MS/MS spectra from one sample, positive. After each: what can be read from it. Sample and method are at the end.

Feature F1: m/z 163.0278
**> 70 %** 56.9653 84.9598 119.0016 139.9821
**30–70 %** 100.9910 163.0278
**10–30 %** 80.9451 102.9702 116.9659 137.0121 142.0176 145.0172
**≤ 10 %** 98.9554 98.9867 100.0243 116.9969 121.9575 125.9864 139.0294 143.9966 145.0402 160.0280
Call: Probably not a sample metabolite as such: calcium adduct ion, CaC4H11O4+. Confidence 0.51. Retention time: 0.8 min.

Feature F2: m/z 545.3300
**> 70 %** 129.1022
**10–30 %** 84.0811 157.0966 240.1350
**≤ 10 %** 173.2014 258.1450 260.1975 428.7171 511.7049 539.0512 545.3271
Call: Low-mass fragments fit 173.2014 C10H25N2+, 129.1022 C6H13N2O+, 84.0811 C5H10N+. Possible markers: 84.0811 (lysine or pipecolate immonium). No confident formula. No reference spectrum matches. Retention time: 1.5 min.

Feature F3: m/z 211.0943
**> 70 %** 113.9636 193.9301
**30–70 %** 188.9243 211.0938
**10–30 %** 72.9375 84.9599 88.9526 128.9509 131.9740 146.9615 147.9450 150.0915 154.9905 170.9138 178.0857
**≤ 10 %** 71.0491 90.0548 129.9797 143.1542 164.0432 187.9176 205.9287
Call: Low-mass fragments fit 90.0548 C3H8NO2+, 71.0491 C4H7O+. No confident formula. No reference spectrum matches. Retention time: 1.5 min.

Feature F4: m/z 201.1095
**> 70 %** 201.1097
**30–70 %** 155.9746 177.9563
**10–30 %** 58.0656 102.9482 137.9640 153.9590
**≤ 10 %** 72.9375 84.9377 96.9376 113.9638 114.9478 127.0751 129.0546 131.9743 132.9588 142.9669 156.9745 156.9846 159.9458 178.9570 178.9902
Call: Low-mass fragments fit 129.0546 C6H9O3+, 58.0656 C3H8N+. No confident formula. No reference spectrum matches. Retention time: 1.1 min.

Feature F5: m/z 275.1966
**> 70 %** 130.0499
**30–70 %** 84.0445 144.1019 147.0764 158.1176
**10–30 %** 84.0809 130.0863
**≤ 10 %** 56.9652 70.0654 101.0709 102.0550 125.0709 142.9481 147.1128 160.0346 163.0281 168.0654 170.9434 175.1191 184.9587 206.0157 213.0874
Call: Best ion formula, uncertain: C13H27N2O4+. Confidence 0.59. Retention time: 0.3 min.
Peak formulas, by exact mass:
- 158.1176: C8H16NO2+
- 147.1128: C6H15N2O2+
- 147.0764: C5H11N2O3+
- 144.1019: C7H14NO2+
- 130.0863: C6H12NO2+
- 130.0499: C5H8NO3+
- 125.0709: C6H9N2O+
- 101.0709: C4H9N2O+
- 84.0809: C5H10N+
- 84.0445: C4H6NO+
- 70.0654: C4H8N+

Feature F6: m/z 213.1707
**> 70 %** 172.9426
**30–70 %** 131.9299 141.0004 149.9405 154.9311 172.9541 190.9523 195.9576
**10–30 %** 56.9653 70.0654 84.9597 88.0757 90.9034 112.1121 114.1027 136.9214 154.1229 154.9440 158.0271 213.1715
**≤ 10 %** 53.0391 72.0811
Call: Low-mass fragments fit 154.1229 C9H16NO+, 114.1027 C5H12N3+, 112.1121 C7H14N+, 88.0757 C4H10NO+, 72.0811 C4H10N+, 70.0654 C4H8N+. Possible markers: 70.0654 (proline immonium). No confident formula. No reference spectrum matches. Retention time: 1.1 min.

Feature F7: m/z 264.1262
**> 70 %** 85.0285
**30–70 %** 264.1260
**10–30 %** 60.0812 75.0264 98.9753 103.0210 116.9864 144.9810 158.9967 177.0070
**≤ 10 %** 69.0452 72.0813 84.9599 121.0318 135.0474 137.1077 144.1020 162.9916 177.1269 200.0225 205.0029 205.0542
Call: The ion is C11H22NO4S+. Class: Fatty Acyls. Confidence 0.97. Retention time: 0.7 min.
Possible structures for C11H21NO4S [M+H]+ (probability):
- CSCCC(=O)OC(CC(=O)[O-])C[N+](C)(C)C (0.30)
- other (0.70)
Peak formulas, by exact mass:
- 264.1260: C11H22NO4S+ precursor
- 121.0318: C4H9O2S+
- 103.0210: C4H7OS+
- 98.9753: H3O4S+
- 85.0285: C4H5O2+
- 75.0264: C3H7S+
- 60.0812: C3H10N+

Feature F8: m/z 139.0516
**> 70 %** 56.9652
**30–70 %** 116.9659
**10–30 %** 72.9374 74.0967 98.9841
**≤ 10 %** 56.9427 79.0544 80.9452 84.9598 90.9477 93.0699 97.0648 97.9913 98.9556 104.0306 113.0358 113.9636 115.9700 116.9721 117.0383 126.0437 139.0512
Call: No confident formula. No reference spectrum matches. Retention time: 0.9 min.

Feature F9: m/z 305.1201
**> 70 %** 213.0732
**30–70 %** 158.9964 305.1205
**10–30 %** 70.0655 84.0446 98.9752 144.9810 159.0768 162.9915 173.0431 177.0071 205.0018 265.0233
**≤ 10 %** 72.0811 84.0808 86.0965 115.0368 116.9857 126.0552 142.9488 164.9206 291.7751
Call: Low-mass fragments fit 84.0446 C4H6NO+, 70.0655 C4H8N+. No confident formula. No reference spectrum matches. Retention time: 0.4 min.

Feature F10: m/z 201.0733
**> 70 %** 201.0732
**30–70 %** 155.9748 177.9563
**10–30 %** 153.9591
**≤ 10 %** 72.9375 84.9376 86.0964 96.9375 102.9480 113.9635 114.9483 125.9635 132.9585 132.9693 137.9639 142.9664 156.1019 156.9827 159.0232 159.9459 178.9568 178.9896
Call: Likely inorganic or metal-containing ion. Confidence 0.80. Retention time: 0.7 min.

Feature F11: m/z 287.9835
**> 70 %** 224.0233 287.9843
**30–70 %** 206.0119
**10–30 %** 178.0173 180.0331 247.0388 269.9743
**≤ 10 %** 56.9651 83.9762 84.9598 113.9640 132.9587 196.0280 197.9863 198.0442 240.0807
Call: Mass differences fit H2O to 269.9743. Ranked ion formulas (unconfirmed): C6H10NO8S2+, score 0.66. Under C6H10NO8S2+: assigned ions: 269.9743 C6H8NO7S2+, 224.0233 C6H10NO6S+, 206.0119 C6H8NO5S+, 196.0280 C5H10NO5S+, 180.0331 C5H10NO4S+, 178.0173 C5H8NO4S+, 132.9587 C3HO4S+, 113.9640 C3NO2S+. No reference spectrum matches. Retention time: 1.3 min.

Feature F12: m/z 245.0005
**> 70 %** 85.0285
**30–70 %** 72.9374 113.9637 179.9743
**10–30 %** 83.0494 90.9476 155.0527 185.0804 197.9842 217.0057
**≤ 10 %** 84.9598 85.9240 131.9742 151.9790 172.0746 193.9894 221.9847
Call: Likely inorganic or metal-containing ion. Confidence 0.80. Retention time: 1.3 min.

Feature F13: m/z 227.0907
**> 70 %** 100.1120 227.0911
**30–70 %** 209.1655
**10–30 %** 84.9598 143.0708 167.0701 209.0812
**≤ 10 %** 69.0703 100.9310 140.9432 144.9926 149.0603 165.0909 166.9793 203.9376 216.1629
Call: Mass differences fit H2O to 209.0812, C2H4O2 to 167.0701. Low-mass fragments fit 143.0708 C7H11O3+, 69.0703 C5H9+. No confident formula. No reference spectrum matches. Retention time: 1.5 min.

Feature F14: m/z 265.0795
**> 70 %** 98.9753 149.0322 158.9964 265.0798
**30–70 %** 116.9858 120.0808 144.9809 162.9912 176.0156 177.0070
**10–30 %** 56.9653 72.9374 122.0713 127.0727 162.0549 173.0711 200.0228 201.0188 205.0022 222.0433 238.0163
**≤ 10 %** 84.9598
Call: The ion is C10H14N2NaO5+. Much of the strong signal is not assigned to this ion. Retention time: 0.5 min.

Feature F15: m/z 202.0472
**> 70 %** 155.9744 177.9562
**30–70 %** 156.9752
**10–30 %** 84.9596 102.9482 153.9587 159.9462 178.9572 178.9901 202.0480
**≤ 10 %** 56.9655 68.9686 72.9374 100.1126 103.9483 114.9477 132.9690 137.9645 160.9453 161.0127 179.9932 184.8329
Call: The ion is C9H9NNaO3+. This ion alone may not settle the call. Much of the strong signal is not assigned to this ion. Retention time: 1.6 min.

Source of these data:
Sample origin: Mus musculus
Mass spectrometer: Q Exactive
Preparation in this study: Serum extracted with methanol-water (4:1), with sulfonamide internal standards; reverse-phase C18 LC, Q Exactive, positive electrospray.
Strain: C57BL/6N
Material: serum
Treatment: control (no sleep deprivation)
Health: healthy
Extract: methanol-water (4:1)
Method: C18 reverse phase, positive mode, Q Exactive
Title: ONR Primary - plasma
Keywords: sleep, GNPS, plasma, metabolomics
